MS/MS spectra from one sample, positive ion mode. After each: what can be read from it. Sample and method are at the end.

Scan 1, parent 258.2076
strong (>30%): 86.0967 [C5H12N+ loss of C9H16O3] 132.1021 [C6H14NO2+ loss of C8H14O]
medium (5-30%): 127.1138 195.0782 258.2046 [C14H28NO3+ (precursor)]
weak (<5%): 100.0767 [C5H10NO+ loss of C9H18O2] 134.1062 144.0849 156.0413 163.1132 189.0533 203.0066 211.1054 213.2039 216.1110 234.0589 236.1190 244.0681 254.9574 256.2485
Identity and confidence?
Ion C14H28NO3+, likely [M+H]+ of C14H27NO3; structure open. Likely class: Carboxylic acids and derivatives. A better scan would help confirm this. Confidence 0.91. Elutes at 3.8 min.
Possible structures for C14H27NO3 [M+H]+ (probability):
Leu-C8:0, CCCCCCCC(=O)NC(CC(C)C)C(=O)O, p=0.33
3-methyl-2-(octanoylamino)pentanoic acid, CCCCCCCC(=O)NC(C(=O)O)C(C)CC (in silico), p=0.03
other, p=0.64

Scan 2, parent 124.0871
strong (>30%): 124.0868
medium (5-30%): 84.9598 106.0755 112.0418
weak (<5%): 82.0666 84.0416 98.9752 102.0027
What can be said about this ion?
Ion C6H10N3+, likely [M+H]+ of C6H9N3; structure open. Elutes at 3.9 min.

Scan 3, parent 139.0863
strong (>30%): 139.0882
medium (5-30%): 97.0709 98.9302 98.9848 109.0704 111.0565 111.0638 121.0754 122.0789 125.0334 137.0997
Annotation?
Best ion formula, uncertain: C7H11N2O+. A better scan would help confirm this. Elutes at 3.9 min.

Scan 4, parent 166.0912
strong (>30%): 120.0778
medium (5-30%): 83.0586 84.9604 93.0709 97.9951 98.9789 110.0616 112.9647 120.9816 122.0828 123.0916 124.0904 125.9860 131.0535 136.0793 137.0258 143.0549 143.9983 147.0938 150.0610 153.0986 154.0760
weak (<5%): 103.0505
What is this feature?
Formula: undetermined. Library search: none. Elutes at 3.9 min.

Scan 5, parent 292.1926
strong (>30%): 120.0808 [C8H10N+ loss of C9H16O3] 166.0876
medium (5-30%): 167.0880
weak (<5%): 84.0785 89.0405 103.0512 105.0603 121.0708 124.1120 149.0597 151.0539 155.0831 170.0617 174.0689 178.0941 233.0117 234.0479 234.1266 248.0908 263.0749
Annotation?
Ion C17H26NO3+, likely [M+H]+ of C17H25NO3; structure open. A better scan would help confirm this. Confidence 0.92. Elutes at 3.9 min.
Possible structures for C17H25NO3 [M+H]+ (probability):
Phe-C8:0, CCCCCCCC(=O)NC(Cc1ccccc1)C(=O)O, p=0.17
CC(C)CCCCC(=O)NC(Cc1ccccc1)C(=O)O (in silico), p=0.05
other, p=0.78

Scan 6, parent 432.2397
strong (>30%): 119.0859 [C9H11+] 135.0811 [C9H11O+]
medium (5-30%): 81.0330 [C5H5O+] 105.0712 120.0235 120.0891 121.1043 136.9328 142.1046 147.0658 [C6H11O4+] 147.1268 174.1280 [C12H16N+] 185.1739 236.1116 [C9H18NO6+ loss of C15H16] 245.1221 245.1736 [C13H25O4+ loss of C11H9NO2] 254.9971 257.1069 281.1413 [C18H19NO2+•] 285.0519 295.0216 299.1144 300.1210 316.1146 319.1588 330.0347 388.1745 [C21H26NO6+ loss of C3H8] 415.2100 [C24H31O6+ loss of NH3]
Annotation?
[M+NH4]+ of C24H30O6; a weak lead is Dimethyldibenzylidene sorbitol, Cc1ccc(C2OC3COC(c4ccc(C)c(C)c4)OC3C(C(O)CO)O2)cc1C or something close to it. A better scan would help confirm this. Confidence 0.68. Elutes at 4.1 min.
Possible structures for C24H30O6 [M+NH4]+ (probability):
Dimethyldibenzylidene sorbitol, Cc1ccc(C2OC3COC(c4ccc(C)c(C)c4)OC3C(C(O)CO)O2)cc1C, p=0.13
Cc1ccc(C2OCC(C(O)C(O)C3COC(c4ccc(C)c(C)c4)O3)O2)cc1C, p=0.08
CCc1ccc(C2OC3COC(c4ccc(CC)cc4)OC3C(C(O)CO)O2)cc1, p=0.07
Cc1cc(C)cc(C2OC3COC(c4cc(C)cc(C)c4)OC3C(C(O)CO)O2)c1, p=0.05
Cc1ccc(C2OCC(C3OC(c4ccc(C)c(C)c4)OC3C(O)CO)O2)cc1C, p=0.05
other, p=0.62

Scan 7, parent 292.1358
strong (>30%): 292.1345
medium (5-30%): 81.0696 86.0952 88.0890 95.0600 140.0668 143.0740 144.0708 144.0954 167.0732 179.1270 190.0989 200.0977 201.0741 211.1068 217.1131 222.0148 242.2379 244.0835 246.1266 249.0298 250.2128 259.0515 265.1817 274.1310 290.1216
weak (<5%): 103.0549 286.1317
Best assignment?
Best ion formula, uncertain: C19H18NO2+. A better scan would help confirm this. Elutes at 4.2 min.

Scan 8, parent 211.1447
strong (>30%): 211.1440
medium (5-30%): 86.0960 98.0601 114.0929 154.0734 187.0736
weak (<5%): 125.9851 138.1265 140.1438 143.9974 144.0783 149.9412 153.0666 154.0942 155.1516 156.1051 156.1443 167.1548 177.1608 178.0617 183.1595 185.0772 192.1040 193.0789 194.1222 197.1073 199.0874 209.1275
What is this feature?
[M+H]+ of C11H18N2O2; a weak lead is Cyclo(proline-leucine), CC(C)CC1NC(=O)C2CCCN2C1=O or something close to it. Elutes at 4.3 min.

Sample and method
Sample origin: Escherichia coli
Mass spectrometer: maXis 4G
Preparation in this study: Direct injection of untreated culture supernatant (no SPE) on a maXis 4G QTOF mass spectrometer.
Setting: American Gut bloom isolates
Material: culture supernatant
Method: direct injection, maXis 4G
Extract: untreated, no SPE
Project: AMG Bloom Attack untreated supernatant
